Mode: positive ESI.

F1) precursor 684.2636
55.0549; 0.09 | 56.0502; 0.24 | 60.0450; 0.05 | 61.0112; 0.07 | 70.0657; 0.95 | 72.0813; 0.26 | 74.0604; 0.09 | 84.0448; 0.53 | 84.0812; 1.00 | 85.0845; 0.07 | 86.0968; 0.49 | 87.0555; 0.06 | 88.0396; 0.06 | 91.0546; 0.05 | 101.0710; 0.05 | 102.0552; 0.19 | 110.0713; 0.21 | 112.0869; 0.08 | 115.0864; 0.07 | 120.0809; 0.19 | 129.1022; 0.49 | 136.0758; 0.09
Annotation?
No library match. No formula scored well. Low-mass fragments fit 120.0809 C8H10N+, 115.0864 C5H11N2O+, 112.0869 C5H10N3+, 110.0713 C5H8N3+, 102.0552 C4H8NO2+, 101.0710 C4H9N2O+, 91.0546 C7H7+, 88.0396 C3H6NO2+, 87.0555 C3H7N2O+, 86.0968 C5H12N+, 84.0812 C5H10N+, 84.0448 C4H6NO+, 74.0604 C3H8NO+, 72.0813 C4H10N+, 70.0657 C4H8N+, 60.0450 C2H6NO+, 56.0502 C3H6N+, 55.0549 C4H7+. Elutes at 6.1 min.

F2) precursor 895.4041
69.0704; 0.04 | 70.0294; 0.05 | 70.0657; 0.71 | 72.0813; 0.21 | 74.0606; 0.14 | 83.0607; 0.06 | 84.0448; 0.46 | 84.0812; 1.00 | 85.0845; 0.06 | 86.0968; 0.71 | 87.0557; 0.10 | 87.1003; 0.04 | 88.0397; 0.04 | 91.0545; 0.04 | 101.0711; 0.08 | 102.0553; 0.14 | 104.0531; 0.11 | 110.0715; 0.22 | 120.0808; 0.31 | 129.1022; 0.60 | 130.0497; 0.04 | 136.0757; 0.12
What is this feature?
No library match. No formula scored well. Low-mass fragments fit 120.0808 C8H10N+, 102.0553 C4H8NO2+, 101.0711 C4H9N2O+, 87.0557 C3H7N2O+, 86.0968 C5H12N+, 84.0812 C5H10N+, 84.0448 C4H6NO+, 83.0607 C4H7N2+, 74.0606 C3H8NO+, 72.0813 C4H10N+, 70.0657 C4H8N+, 70.0294 C3H4NO+. Elutes at 6.1 min.

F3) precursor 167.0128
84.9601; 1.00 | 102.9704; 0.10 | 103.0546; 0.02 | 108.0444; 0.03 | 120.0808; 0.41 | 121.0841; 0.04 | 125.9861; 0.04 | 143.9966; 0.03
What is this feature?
Likely calcium adduct ion: CaC5H7N2O2+. (p = 0.86). Elutes at 6.7 min.

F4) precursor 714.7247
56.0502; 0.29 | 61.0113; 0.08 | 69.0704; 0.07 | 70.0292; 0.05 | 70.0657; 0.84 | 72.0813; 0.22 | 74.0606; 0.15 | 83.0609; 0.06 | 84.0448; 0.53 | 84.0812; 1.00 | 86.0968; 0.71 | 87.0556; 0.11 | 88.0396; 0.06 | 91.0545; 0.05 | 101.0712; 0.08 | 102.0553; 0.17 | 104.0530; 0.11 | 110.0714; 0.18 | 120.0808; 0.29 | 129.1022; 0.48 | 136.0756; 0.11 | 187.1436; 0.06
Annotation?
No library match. No formula scored well. Low-mass fragments fit 120.0808 C8H10N+, 110.0714 C5H8N3+, 102.0553 C4H8NO2+, 101.0712 C4H9N2O+, 91.0545 C7H7+, 88.0396 C3H6NO2+, 87.0556 C3H7N2O+, 86.0968 C5H12N+, 84.0812 C5H10N+, 84.0448 C4H6NO+, 83.0609 C4H7N2+, 74.0606 C3H8NO+, 72.0813 C4H10N+, 70.0657 C4H8N+, 69.0704 C5H9+, 56.0502 C3H6N+. Elutes at 6.1 min.

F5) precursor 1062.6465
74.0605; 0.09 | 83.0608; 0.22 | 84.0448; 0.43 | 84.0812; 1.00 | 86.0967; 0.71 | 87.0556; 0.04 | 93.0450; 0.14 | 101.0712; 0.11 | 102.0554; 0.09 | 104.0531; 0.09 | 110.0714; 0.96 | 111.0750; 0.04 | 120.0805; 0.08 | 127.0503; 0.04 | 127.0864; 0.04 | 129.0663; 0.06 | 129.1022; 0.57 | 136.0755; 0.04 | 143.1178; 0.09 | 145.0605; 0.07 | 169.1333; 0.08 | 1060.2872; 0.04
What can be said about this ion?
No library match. No formula scored well. Low-mass fragments fit 145.0605 C5H9N2O3+, 129.0663 C5H9N2O2+, 120.0805 C8H10N+, 110.0714 C5H8N3+, 102.0554 C4H8NO2+, 101.0712 C4H9N2O+, 93.0450 C5H5N2+, 86.0967 C5H12N+, 84.0812 C5H10N+, 84.0448 C4H6NO+, 83.0608 C4H7N2+, 74.0605 C3H8NO+. Elutes at 6.2 min.

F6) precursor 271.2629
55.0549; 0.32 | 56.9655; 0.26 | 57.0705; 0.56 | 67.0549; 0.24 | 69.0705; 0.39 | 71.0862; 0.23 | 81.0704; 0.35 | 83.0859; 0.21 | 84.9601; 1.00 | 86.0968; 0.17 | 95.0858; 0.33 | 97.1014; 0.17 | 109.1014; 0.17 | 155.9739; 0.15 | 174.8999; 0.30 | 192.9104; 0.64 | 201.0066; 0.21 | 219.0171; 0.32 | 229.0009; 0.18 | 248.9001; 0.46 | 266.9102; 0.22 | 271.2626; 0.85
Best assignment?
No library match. No formula scored well. Low-mass fragments fit 97.1014 C7H13+, 83.0859 C6H11+, 71.0862 C5H11+, 69.0705 C5H9+, 67.0549 C5H7+, 57.0705 C4H9+, 55.0549 C4H7+. Elutes at 6.7 min.

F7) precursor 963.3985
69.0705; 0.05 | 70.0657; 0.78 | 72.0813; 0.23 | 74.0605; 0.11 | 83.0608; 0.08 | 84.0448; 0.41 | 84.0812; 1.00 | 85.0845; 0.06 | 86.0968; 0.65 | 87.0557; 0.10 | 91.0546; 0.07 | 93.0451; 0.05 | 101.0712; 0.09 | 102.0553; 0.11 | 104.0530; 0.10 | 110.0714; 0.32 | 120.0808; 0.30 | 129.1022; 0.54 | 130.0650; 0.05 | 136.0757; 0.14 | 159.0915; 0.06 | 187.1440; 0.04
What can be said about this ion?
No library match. No formula scored well. Low-mass fragments fit 159.0915 C10H11N2+, 120.0808 C8H10N+, 110.0714 C5H8N3+, 102.0553 C4H8NO2+, 101.0712 C4H9N2O+, 91.0546 C7H7+, 87.0557 C3H7N2O+, 86.0968 C5H12N+, 84.0812 C5H10N+, 84.0448 C4H6NO+, 83.0608 C4H7N2+, 74.0605 C3H8NO+, 72.0813 C4H10N+, 70.0657 C4H8N+, 69.0705 C5H9+. Elutes at 6.1 min.

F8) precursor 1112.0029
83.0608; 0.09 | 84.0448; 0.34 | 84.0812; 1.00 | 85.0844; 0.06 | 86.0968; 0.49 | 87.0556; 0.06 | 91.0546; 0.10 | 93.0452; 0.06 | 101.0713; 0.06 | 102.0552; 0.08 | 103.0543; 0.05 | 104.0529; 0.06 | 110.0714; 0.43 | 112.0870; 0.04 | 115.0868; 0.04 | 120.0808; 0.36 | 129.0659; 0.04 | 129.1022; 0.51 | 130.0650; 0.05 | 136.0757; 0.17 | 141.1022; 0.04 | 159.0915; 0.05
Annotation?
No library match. No formula scored well. Low-mass fragments fit 159.0915 C10H11N2+, 130.0650 C9H8N+, 120.0808 C8H10N+, 110.0714 C5H8N3+, 103.0543 C8H7+, 102.0552 C4H8NO2+, 101.0713 C4H9N2O+, 93.0452 C5H5N2+, 91.0546 C7H7+, 87.0556 C3H7N2O+, 86.0968 C5H12N+, 84.0812 C5H10N+, 84.0448 C4H6NO+, 83.0608 C4H7N2+. Elutes at 6.0 min.

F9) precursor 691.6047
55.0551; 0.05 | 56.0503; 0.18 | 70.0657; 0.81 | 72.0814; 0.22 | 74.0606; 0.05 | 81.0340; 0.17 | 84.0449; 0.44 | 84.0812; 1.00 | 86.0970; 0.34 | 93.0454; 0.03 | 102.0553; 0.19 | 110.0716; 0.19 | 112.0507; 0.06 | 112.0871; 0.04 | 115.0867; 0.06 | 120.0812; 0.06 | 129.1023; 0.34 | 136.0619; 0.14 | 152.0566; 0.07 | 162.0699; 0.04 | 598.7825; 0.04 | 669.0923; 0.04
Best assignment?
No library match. No formula scored well. Low-mass fragments fit 120.0812 C8H10N+, 115.0867 C5H11N2O+, 112.0507 C4H6N3O+, 102.0553 C4H8NO2+, 86.0970 C5H12N+, 84.0812 C5H10N+, 84.0449 C4H6NO+, 81.0340 C5H5O+, 72.0814 C4H10N+, 70.0657 C4H8N+, 56.0503 C3H6N+. Elutes at 6.2 min.

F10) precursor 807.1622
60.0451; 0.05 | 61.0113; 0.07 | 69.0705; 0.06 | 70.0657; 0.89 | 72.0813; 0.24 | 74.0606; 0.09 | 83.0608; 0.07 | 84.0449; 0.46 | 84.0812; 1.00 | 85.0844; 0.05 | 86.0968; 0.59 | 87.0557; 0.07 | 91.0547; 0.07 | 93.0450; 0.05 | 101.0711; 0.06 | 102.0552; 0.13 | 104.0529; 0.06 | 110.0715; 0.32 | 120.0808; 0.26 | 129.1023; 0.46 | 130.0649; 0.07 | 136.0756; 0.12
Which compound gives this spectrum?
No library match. No formula scored well. Low-mass fragments fit 130.0649 C9H8N+, 120.0808 C8H10N+, 110.0715 C5H8N3+, 102.0552 C4H8NO2+, 101.0711 C4H9N2O+, 93.0450 C5H5N2+, 91.0547 C7H7+, 87.0557 C3H7N2O+, 86.0968 C5H12N+, 84.0812 C5H10N+, 84.0449 C4H6NO+, 83.0608 C4H7N2+, 74.0606 C3H8NO+, 72.0813 C4H10N+, 70.0657 C4H8N+, 69.0705 C5H9+. Elutes at 6.1 min.

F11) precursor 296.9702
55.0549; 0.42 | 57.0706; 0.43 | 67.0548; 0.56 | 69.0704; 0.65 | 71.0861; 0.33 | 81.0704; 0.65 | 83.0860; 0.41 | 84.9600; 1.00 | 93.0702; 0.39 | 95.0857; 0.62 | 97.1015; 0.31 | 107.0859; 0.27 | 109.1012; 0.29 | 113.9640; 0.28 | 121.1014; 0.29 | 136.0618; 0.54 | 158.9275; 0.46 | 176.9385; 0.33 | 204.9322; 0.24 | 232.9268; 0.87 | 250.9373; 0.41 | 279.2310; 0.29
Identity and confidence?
Likely inorganic or metal-containing ion. (p = 0.80). Elutes at 6.1 min.

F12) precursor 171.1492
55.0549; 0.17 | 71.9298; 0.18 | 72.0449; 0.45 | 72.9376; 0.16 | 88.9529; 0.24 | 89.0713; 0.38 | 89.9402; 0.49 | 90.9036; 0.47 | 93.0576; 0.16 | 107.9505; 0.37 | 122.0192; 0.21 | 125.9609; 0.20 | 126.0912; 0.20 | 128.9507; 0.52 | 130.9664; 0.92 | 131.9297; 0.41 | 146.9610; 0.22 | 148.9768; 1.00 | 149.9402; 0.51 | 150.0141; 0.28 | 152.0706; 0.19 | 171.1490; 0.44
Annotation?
Ion formula probably C9H19N2O+. This scan alone may not settle the call. Much of the strong signal is not assigned to this ion. Elutes at 6.7 min.

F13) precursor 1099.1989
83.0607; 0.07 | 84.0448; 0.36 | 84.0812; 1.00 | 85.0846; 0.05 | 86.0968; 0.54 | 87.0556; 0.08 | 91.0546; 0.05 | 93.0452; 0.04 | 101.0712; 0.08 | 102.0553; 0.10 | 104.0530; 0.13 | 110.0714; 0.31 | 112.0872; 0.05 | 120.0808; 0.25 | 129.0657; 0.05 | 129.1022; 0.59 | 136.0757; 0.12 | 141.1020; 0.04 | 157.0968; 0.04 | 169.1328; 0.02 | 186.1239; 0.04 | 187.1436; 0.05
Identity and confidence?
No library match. No formula scored well. Low-mass fragments fit 120.0808 C8H10N+, 110.0714 C5H8N3+, 102.0553 C4H8NO2+, 101.0712 C4H9N2O+, 87.0556 C3H7N2O+, 86.0968 C5H12N+, 84.0812 C5H10N+, 84.0448 C4H6NO+, 83.0607 C4H7N2+. Elutes at 6.2 min.

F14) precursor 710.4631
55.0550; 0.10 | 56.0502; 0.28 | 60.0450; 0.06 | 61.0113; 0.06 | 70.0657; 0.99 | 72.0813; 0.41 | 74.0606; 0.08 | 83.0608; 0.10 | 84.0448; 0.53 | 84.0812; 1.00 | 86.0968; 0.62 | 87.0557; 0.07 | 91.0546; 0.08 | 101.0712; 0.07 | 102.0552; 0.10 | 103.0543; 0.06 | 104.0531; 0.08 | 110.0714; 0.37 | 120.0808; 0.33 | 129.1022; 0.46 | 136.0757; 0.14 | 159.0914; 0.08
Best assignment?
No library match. No formula scored well. Low-mass fragments fit 159.0914 C10H11N2+, 120.0808 C8H10N+, 110.0714 C5H8N3+, 103.0543 C8H7+, 102.0552 C4H8NO2+, 101.0712 C4H9N2O+, 91.0546 C7H7+, 87.0557 C3H7N2O+, 86.0968 C5H12N+, 84.0812 C5H10N+, 84.0448 C4H6NO+, 83.0608 C4H7N2+, 74.0606 C3H8NO+, 72.0813 C4H10N+, 70.0657 C4H8N+, 60.0450 C2H6NO+, 56.0502 C3H6N+, 55.0550 C4H7+. Elutes at 6.1 min.

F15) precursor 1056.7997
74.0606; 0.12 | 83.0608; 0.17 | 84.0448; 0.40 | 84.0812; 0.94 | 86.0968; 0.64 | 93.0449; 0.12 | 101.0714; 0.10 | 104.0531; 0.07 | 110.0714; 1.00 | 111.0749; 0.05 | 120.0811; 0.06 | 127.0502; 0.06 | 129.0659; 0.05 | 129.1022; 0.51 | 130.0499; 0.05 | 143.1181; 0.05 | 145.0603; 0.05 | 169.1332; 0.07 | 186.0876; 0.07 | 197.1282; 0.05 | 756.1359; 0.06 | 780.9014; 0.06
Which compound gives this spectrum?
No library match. No formula scored well. Low-mass fragments fit 145.0603 C5H9N2O3+, 130.0499 C5H8NO3+, 129.0659 C5H9N2O2+, 127.0502 C5H7N2O2+, 120.0811 C8H10N+, 110.0714 C5H8N3+, 101.0714 C4H9N2O+, 93.0449 C5H5N2+, 86.0968 C5H12N+, 84.0812 C5H10N+, 84.0448 C4H6NO+, 83.0608 C4H7N2+, 74.0606 C3H8NO+. Elutes at 6.2 min.

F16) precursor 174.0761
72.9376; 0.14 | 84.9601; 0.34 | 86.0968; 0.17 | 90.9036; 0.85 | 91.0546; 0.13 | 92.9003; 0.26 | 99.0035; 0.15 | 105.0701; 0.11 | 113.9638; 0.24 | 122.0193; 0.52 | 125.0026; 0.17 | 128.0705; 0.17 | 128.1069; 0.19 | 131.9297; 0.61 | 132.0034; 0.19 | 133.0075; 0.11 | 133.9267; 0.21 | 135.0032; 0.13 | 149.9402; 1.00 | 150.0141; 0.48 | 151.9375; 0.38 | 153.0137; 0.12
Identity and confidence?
Ion formula probably C7H12NO4+. This spectrum alone may not be enough to confirm it. Much of the strong signal is not assigned to this ion. Elutes at 6.6 min.

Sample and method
Sample origin: Mus musculus
Instrument: Q Exactive Plus
Time: 17 days after infection
Health: acute Chagas disease
Strain: C3H/HeJ
Material: oesophagus
Method: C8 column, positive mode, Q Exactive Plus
Treatment: infected, carnitine
Project: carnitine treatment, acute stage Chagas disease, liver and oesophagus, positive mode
